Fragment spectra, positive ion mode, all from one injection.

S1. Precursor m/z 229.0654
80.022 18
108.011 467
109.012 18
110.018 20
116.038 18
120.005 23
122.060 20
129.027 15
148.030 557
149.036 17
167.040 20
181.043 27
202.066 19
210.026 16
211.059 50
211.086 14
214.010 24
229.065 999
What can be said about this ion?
Tentative formulas, best first: C9H13N2O3S+, score 0.10. Observed at 183 s.

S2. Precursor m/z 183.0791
86.032 29
86.096 45
94.026 44
95.063 41
105.032 999 C7H5O+ benzoyl
106.036 45
113.962 46
127.123 35
131.972 55
141.958 125
148.981 34
155.115 109
159.968 228
160.036 35
164.070 44
165.010 49
169.056 40
183.077 281 C13H11O+ precursor
Which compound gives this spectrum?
[M+H]+ of C13H10O, probably Benzophenone, O=C(c1ccccc1)c1ccccc1. Confidence 0.89. Observed at 233 s.
Possible structures for C13H10O [M+H]+ (probability): Benzophenone, O=C(c1ccccc1)c1ccccc1, p=0.89; none of these, p=0.11

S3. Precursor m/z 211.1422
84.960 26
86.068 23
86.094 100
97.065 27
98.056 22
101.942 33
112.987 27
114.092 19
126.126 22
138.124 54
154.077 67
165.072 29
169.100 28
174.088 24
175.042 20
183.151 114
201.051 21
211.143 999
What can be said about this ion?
Ion formula C11H19N2O2+; adduct and structure open. This scan alone may not settle the call. Observed at 248 s.

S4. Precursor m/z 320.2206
79.054 33
81.047 33
102.969 27
120.080 768 C8H10N+ phenylalanine immonium
120.118 29
121.084 173
136.079 30
155.141 59 C10H19O+ (piece *C(=O)CCCCCCCCC)
165.065 37
166.083 999 C9H12NO2+ (piece *NC(Cc1ccccc1)C(=O)O)
167.089 173
168.116 27
197.118 30
220.044 27
276.965 42
297.183 30
303.148 35
315.164 37
What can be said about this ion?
[M+H]+ of C19H29NO3, probably Phe-C10:0, CCCCCCCCCC(=O)NC(Cc1ccccc1)C(=O)O. Confidence 0.76. Observed at 276 s.
Possible structures for C19H29NO3 [M+H]+ (probability): Phe-C10:0, CCCCCCCCCC(=O)NC(Cc1ccccc1)C(=O)O, p=0.76; none of these, p=0.24

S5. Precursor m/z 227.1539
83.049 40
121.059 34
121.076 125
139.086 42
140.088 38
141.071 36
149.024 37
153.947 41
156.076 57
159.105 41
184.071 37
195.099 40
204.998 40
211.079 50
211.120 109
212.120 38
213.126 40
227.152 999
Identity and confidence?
Tentative composition C15H19N2+. Observed at 235 s.

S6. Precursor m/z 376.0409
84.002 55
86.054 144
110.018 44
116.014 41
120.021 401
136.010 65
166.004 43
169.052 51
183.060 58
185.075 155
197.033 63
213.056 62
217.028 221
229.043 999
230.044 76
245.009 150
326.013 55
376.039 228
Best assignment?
Tentative formulas, best first: C16H11FN3O5S+, score 0.34. Observed at 158 s.

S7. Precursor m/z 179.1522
116.003 21
122.045 35
122.083 273
123.067 31
123.090 262 C7H11N2+ (C4H8 lost)
139.088 42
146.089 23
179.153 999 C11H19N2+ precursor
What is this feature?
Ion C11H19N2+, likely [M+H]+ of C11H18N2; structure open. Confidence 0.81. Observed at 220 s.

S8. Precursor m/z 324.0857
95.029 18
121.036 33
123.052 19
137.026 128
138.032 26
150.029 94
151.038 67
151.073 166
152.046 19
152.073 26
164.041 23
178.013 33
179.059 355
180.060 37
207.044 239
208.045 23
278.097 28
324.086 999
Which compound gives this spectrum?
Tentative formulas, best first: C10H18N3O7S+, score 0.12. Observed at 179 s.

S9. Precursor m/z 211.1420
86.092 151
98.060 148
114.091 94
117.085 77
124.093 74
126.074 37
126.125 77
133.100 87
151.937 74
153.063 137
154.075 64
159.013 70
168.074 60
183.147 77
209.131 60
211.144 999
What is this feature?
Ion formula C11H19N2O2+; adduct and structure open. This scan alone may not settle the call. Observed at 390 s.

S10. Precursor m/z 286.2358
81.071 149
84.965 84
85.027 63 C4H5O2+
85.100 107 C6H13+
86.095 999 C5H12N+
87.102 75
95.084 93 C7H11+
132.066 77 C5H10NO3+
132.099 700
133.102 91
155.142 243 C10H19O+
176.973 56
187.110 58
204.070 70
211.143 70
245.111 68
250.123 72
261.005 70
What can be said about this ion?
Ion C16H32NO3+, likely [M+H]+ of C16H31NO3; structure open. This scan alone may not settle the call. Confidence 0.84. Observed at 272 s.
Possible structures for C16H31NO3 [M+H]+ (probability): Leu-C10:0, CCCCCCCCCC(=O)NC(CC(C)C)C(=O)O, p=0.17; 2-(decanoylamino)-3-methylpentanoic acid, CCCCCCCCCC(=O)NC(C(=O)O)C(C)CC (in silico), p=0.03; none of these, p=0.80

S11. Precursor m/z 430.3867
81.072 24
111.116 15
153.936 15
183.099 21
189.076 12
198.942 12
231.014 14
238.119 13
310.382 21
311.293 999 C20H39O2+
312.296 166
313.299 14
314.307 13
370.985 16
371.845 13
388.008 14
402.716 17
430.387 679 C25H52NO4+ precursor
Which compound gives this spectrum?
[M]+ of C25H52NO4; a weak lead is bis(2-hydroxyethyl)-methyl-(2-octadecanoyloxyethyl)azanium, CCCCCCCCCCCCCCCCCC(=O)OCC[N+](C)(CCO)CCO or something close to it. Confidence 0.61. Observed at 331 s.
Possible structures (probability): bis(2-hydroxyethyl)-methyl-(2-octadecanoyloxyethyl)azanium, CCCCCCCCCCCCCCCCCC(=O)OCC[N+](C)(CCO)CCO as [M]+, p=0.61; 2-(2-prop-2-enoxyethoxy)ethyl octadecanoate, C=CCOCCOCCOC(=O)CCCCCCCCCCCCCCCCC as [M+NH4]+, p=0.04; 2-[2-[2-(methylamino)ethoxy]ethoxy]ethyl octadecanoate, CCCCCCCCCCCCCCCCCC(=O)OCCOCCOCCNC as [M+H]+, p=0.03; none of these, p=0.32

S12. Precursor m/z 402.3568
74.931 14
81.069 25
85.099 39
143.994 13
149.981 13
197.124 12
232.977 20
254.891 13
283.186 15
283.261 999 C18H35O2+
284.263 141
285.265 24
303.129 16
319.043 16
340.164 18
348.031 23
382.016 13
402.358 770 C23H48NO4+ precursor
Identity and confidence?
Tentative composition C23H48NO4+. This scan alone may not settle the call. Confidence 0.84. Observed at 294 s.

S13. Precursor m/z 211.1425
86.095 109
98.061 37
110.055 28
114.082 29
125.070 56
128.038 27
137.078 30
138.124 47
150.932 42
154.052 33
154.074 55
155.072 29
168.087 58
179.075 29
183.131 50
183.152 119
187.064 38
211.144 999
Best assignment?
Ion formula C11H19N2O2+; adduct and structure open. This scan alone may not settle the call. Observed at 280 s.

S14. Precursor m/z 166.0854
83.058 48
93.075 45
103.053 99 C8H7+ (CH5NO2 lost)
108.052 14
118.060 20
120.038 19
120.079 999 C8H10N+ phenylalanine immonium
121.084 62
124.083 108
124.965 22
125.068 35
126.049 18
131.050 57
136.096 17
142.957 34
148.085 21
149.055 60
150.061 18
Best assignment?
[M+H]+ of C9H11NO2, probably Phenylalanine, NC(Cc1ccccc1)C(=O)O. This scan alone may not settle the call. Confidence 0.74. Observed at 419 s.
Possible structures for C9H11NO2 [M+H]+ (probability): Phenylalanine, NC(Cc1ccccc1)C(=O)O, p=0.74; none of these, p=0.26

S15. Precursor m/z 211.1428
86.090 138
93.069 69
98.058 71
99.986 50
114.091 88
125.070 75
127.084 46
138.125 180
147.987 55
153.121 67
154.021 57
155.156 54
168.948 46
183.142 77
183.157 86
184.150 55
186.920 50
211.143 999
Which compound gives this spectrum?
Tentative composition C11H19N2O2+. Observed at 225 s.

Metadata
Source given for the study: Escherichia coli
Instrument: maXis 4G
Sample: medium: tryptic soy broth; material: culture supernatant; extract: solid-phase extraction, methanol eluate
Project: AMG Bloom Attack
